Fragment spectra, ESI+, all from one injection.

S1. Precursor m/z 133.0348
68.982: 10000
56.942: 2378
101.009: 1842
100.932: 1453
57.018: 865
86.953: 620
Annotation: Likely magnesium adduct ion: MgC3H9O4+. tR 12.5 min.

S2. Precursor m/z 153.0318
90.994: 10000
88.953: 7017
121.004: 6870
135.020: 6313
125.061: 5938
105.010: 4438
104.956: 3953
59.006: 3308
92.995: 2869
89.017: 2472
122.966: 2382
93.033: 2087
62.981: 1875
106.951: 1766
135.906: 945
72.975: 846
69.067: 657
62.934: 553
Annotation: Ion formula probably C4H10O4P+. Some main peaks are unassigned, so the spectrum may be mixed. tR 12.8 min.

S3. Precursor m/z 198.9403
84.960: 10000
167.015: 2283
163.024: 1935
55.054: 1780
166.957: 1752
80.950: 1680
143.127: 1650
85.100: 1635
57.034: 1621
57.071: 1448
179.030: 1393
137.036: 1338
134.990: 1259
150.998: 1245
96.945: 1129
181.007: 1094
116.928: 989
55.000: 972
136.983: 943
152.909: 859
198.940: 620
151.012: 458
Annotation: No annotation. tR 12.9 min.

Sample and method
Mass spectrometer: 6545 Q-TOF LC/MS
Study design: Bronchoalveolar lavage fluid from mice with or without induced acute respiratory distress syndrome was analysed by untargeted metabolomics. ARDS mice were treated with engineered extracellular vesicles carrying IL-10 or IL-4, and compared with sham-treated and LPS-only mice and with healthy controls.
This injection: run type: blank
Study: Untargeted metabolomics of mice BALF (treatment of ARDS with EVs)
Tags: BALF, Mouse, ARDS, Lung inflammation, Extracellular vesicles
MassIVE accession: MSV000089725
